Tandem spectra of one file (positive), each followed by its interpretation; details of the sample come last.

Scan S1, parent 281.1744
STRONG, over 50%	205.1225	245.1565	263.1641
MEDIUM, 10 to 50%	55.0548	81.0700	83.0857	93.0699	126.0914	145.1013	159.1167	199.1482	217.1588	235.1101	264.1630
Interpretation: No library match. No confident formula. Precursor loses H2O to 263.1641, CH2O2 + H2O to 217.1588. By mass alone: 159.1167 C12H15+, 145.1013 C11H13+, 93.0699 C7H9+, 83.0857 C6H11+, 81.0700 C6H9+, 55.0548 C4H7+. Eluted at 2.4 min.

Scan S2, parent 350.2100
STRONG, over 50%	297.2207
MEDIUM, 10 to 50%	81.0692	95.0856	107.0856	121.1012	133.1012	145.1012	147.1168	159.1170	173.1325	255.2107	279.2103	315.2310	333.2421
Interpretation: Tentative composition C18H28N3O4+. This scan alone may not settle the call. Confidence 0.59. Eluted at 2.4 min.
Peak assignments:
  m/z 81.0692 C6H9+
  m/z 95.0856 C7H11+
  m/z 107.0856 C8H11+
  m/z 133.1012 C10H13+
  m/z 145.1012 C11H13+
  m/z 147.1168 C11H15+
  m/z 159.1170 C12H15+
  m/z 173.1325 C13H17+

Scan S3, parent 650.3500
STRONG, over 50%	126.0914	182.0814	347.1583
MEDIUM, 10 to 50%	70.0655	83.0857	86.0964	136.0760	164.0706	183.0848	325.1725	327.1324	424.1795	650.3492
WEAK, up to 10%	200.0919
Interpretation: C28H49N7NaO9+; most likely C28H49N7O9 as [M+Na]+. No structure assigned. Class: Polypeptides. This ion alone may not settle the call. Confidence 0.88. Eluted at 2.4 min.
Peak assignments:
  m/z 70.0655 C4H8N+
  m/z 83.0857 C6H11+
  m/z 86.0964 C5H12N+
  m/z 126.0914 C7H12NO+
  m/z 136.0760 C8H10NO+
  m/z 164.0706 C9H10NO2+
  m/z 182.0814 C9H12NO3+
  m/z 650.3492 C28H49N7NaO9+ (precursor)

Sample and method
Source: Rattus norvegicus
Mass spectrometer: Q Exactive
Preparation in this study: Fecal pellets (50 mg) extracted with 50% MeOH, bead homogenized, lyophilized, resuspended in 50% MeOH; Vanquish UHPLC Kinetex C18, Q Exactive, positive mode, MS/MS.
Material: feces
Data set: ONR RatStudy
MassIVE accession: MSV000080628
